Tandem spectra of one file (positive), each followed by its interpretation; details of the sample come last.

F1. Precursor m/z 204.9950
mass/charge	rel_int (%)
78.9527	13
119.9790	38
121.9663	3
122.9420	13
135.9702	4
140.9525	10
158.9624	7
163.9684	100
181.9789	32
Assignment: Likely inorganic or metal-containing ion. RT 3 s.

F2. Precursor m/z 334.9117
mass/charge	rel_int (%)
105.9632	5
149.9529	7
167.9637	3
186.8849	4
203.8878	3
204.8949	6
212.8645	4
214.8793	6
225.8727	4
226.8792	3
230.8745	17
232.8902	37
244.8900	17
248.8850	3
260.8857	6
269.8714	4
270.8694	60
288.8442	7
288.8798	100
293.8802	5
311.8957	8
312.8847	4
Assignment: Likely inorganic or metal-containing ion. RT 18 s.

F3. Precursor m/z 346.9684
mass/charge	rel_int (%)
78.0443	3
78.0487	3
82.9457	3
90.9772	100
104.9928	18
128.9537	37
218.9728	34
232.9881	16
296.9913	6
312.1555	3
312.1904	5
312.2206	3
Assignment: Likely inorganic or metal-containing ion. RT 53 s.

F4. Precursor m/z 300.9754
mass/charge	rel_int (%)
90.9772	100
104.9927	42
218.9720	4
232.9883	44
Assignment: Likely inorganic or metal-containing ion. RT 54 s.

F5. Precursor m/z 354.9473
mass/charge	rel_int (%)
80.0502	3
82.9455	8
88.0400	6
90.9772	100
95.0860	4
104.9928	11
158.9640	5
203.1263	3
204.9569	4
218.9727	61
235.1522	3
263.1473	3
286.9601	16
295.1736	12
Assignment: Likely inorganic or metal-containing ion. RT 55 s.

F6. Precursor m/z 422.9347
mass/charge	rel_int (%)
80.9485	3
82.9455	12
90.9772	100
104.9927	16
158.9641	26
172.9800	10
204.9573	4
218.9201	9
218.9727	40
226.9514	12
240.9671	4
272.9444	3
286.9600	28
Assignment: Likely inorganic or metal-containing ion. RT 55 s.

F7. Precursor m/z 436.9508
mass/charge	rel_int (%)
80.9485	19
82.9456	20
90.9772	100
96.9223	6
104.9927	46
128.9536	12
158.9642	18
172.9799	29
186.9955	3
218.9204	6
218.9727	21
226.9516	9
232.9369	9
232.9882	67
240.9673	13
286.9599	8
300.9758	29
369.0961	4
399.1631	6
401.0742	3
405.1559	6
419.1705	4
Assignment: Likely inorganic or metal-containing ion. RT 55 s.

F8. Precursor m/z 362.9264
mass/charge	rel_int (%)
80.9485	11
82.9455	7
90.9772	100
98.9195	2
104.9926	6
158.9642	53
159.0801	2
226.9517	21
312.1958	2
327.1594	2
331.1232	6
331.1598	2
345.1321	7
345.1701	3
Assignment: Likely inorganic or metal-containing ion. RT 56 s.

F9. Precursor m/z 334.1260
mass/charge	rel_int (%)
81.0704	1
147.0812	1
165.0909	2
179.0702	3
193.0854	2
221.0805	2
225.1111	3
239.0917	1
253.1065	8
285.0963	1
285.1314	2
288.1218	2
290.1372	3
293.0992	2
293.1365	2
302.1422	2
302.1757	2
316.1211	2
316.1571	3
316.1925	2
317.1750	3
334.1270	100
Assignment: Ion C15H21NNaO6+, likely [M+Na]+ of C15H21NO6; structure open. RT 58 s.
Candidates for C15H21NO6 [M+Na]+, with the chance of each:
- Domoic acid, CC(=CC=CC(C)C(=O)O)C1CNC(C(=O)O)C1CC(=O)O: 0.26
- not listed: 0.74
Peak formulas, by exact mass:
- 81.0704 C6H9+
- 147.0812 C10H11O+
- 165.0909 C10H13O2+
- 179.0702 C10H11O3+
- 225.1111 C10H18NaO4+
- 239.0917 C12H15O5+
- 253.1065 C11H18NaO5+
- 288.1218 C14H19NNaO4+
- 290.1372 C14H21NNaO4+
- 334.1270 C15H21NNaO6+ (precursor)

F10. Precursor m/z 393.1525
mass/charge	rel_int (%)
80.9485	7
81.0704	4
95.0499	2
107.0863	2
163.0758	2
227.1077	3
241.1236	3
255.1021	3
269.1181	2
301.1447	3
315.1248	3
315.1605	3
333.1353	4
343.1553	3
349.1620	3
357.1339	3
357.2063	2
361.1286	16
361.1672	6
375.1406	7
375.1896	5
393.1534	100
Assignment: Ion C18H26NaO8+, likely [M+Na]+ of C18H26O8; structure open. RT 58 s.

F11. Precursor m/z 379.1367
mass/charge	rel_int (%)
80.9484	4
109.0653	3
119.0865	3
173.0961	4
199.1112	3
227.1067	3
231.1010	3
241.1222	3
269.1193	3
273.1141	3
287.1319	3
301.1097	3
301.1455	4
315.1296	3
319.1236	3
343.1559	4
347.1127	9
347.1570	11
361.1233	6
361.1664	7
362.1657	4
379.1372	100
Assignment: Ion C17H24NaO8+, likely [M+Na]+ of C17H24O8; structure open. RT 58 s.
Peak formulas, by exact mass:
- 109.0653 C7H9O+
- 119.0865 C9H11+
- 173.0961 C12H13O+
- 227.1067 C15H15O2+
- 231.1010 C12H16NaO3+
- 241.1222 C16H17O2+
- 273.1141 C16H17O4+
- 347.1127 C16H20NaO7+
- 379.1372 C17H24NaO8+ (precursor)

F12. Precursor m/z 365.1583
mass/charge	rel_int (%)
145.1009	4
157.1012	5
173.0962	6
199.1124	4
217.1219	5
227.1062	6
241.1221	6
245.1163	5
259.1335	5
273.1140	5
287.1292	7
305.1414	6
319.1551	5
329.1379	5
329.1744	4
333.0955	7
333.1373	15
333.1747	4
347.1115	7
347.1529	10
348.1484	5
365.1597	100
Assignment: Ion formula probably C19H25O7+. A better scan would help confirm this. RT 59 s.

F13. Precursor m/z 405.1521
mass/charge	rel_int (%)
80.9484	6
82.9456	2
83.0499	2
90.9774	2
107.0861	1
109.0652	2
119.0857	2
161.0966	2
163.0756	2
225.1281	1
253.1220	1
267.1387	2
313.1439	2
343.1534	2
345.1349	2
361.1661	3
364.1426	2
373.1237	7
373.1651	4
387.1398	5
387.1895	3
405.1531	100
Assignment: Ion formula probably C19H26NaO8+. RT 60 s.

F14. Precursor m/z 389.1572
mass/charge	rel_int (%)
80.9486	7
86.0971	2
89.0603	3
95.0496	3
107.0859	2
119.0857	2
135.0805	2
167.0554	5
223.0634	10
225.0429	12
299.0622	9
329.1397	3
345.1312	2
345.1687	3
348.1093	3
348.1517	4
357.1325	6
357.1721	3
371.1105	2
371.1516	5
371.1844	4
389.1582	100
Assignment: Neutral losses: CH4O to 357.1325, CO2 to 345.1687. Small ions: 119.0857 C9H11+, 107.0859 C8H11+, 95.0496 C6H7O+, 89.0603 C4H9O2+, 86.0971 C5H12N+. Possible markers: 89.0603 (polyethylene glycol unit), 86.0971 (leucine or isoleucine immonium). Formula: undetermined. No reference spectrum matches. RT 61 s.

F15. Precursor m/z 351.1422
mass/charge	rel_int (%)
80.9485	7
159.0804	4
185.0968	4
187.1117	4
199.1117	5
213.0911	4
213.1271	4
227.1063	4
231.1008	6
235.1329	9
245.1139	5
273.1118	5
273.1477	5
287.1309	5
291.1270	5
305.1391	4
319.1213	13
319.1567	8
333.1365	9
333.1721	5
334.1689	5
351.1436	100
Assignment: Ion formula probably C18H23O7+. A better scan would help confirm this. RT 61 s.

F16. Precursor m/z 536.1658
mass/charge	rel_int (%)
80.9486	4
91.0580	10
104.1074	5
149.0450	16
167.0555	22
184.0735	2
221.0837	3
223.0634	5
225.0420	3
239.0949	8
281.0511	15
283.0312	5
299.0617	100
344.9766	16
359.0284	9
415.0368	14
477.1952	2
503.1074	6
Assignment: Small ions: 149.0450 C5H9O5+, 104.1074 C5H14NO+. Formula: undetermined. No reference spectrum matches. RT 64 s.

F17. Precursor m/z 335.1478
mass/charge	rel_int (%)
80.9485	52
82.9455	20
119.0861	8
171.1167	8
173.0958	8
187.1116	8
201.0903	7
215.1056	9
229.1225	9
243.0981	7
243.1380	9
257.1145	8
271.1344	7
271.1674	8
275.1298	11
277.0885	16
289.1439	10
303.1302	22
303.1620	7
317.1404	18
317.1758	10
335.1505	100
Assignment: Ion formula probably C18H23O6+. RT 65 s.

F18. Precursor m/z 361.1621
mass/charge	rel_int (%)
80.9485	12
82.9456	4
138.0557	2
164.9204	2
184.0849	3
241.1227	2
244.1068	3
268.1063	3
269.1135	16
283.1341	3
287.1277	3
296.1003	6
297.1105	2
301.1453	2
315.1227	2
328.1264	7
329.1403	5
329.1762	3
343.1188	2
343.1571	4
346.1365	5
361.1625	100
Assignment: Small ions: 138.0557 C7H8NO2+. Formula: undetermined. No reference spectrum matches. RT 66 s.

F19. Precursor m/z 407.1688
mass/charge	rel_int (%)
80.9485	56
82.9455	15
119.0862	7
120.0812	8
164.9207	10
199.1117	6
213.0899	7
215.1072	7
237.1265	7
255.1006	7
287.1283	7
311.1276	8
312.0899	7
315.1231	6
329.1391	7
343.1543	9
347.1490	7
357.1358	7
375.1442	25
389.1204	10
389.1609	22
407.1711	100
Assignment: Neutral losses: H2O to 389.1609, CH4O to 375.1442, C2H4O2 to 347.1490, CH2O2 + H2O to 343.1543. Small ions: 120.0812 C8H10N+, 119.0862 C9H11+. Formula: undetermined. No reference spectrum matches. RT 66 s.

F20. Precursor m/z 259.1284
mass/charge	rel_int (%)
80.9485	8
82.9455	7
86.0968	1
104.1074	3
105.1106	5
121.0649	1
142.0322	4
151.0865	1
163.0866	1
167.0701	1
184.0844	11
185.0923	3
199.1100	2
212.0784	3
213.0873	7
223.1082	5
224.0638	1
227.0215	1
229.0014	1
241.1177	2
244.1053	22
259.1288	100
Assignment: Ion C11H19N2O5+, likely [M+H]+ of C11H18N2O5; structure open. A better scan would help confirm this. RT 67 s.
Candidates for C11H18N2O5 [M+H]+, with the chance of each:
- aplysiapalythine C, CN=C1CC(O)(CO)CC(NCC(=O)O)=C1OC: 0.23
- COC1=C(NC=C(O)CO)CC(O)(CO)CC1=N (in silico): 0.05
- not listed: 0.72
Peak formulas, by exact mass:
- 86.0968 C5H12N+
- 104.1074 C5H14NO+
- 121.0649 C8H9O+
- 151.0865 C8H11N2O+
- 163.0866 C9H11N2O+
- 167.0701 C9H11O3+
- 184.0844 C8H12N2O3+•
- 185.0923 C8H13N2O3+
- 213.0873 C9H13N2O4+
- 223.1082 C11H15N2O3+
- 244.1053 C10H16N2O5+•
- 259.1288 C11H19N2O5+ (precursor)

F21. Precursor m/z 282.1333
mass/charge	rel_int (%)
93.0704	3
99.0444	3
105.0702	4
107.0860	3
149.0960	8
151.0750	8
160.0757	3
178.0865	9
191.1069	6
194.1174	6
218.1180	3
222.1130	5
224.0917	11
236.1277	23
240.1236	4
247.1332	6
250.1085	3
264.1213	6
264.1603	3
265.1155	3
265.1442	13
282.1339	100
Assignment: Ion formula probably C14H20NO5+. RT 68 s.
Candidates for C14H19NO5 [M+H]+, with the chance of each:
- CC(=O)CC(C)NC(Cc1ccc(O)c(O)c1)C(=O)O: 0.29
- not listed: 0.71
Peak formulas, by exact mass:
- 93.0704 C7H9+
- 99.0444 C5H7O2+
- 105.0702 C8H9+
- 107.0860 C8H11+
- 149.0960 C10H13O+
- 151.0750 C9H11O2+
- 160.0757 C10H10NO+
- 178.0865 C10H12NO2+
- 191.1069 C12H15O2+
- 194.1174 C11H16NO2+
- 218.1180 C13H16NO2+
- 222.1130 C12H16NO3+
- 224.0917 C11H14NO4+
- 240.1236 C12H18NO4+
- 250.1085 C13H16NO4+
- 282.1339 C14H20NO5+ (precursor)

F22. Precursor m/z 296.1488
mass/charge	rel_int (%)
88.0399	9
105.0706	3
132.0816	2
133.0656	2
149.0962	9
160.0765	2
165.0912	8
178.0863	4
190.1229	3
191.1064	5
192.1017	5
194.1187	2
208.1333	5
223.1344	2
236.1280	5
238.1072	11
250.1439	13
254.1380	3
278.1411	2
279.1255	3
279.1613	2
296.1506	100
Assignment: Ion C15H22NO5+, likely [M+H]+ of C15H21NO5; structure open. RT 69 s.
Peak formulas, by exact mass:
- 88.0399 C3H6NO2+
- 105.0706 C8H9+
- 132.0816 C9H10N+
- 133.0656 C9H9O+
- 149.0962 C10H13O+
- 160.0765 C10H10NO+
- 165.0912 C10H13O2+
- 178.0863 C10H12NO2+
- 190.1229 C12H16NO+
- 191.1064 C12H15O2+
- 192.1017 C11H14NO2+
- 194.1187 C11H16NO2+
- 208.1333 C12H18NO2+
- 223.1344 C13H19O3+
- 250.1439 C14H20NO3+
- 296.1506 C15H22NO5+ (precursor)

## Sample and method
Source given for the study: environmental samples
Mass spectrometer: Q Exactive
Preparation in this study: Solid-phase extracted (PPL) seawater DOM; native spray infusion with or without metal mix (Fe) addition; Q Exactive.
Study design: Surface seawater dissolved organic matter extracts from the California Current Ecosystem were analysed by native electrospray mass spectrometry. Extracts were measured with and without addition of a metal mix to study metal-binding functional metabolomics.
Run details: setting: California Current Ecosystem surface seawater; method: native electrospray, Q Exactive; treatment: metal mix added; material: surface seawater DOM (PPL extract)
Study: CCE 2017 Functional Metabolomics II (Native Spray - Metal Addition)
Tags: DOM, Native ESI, Functional Metabolomics
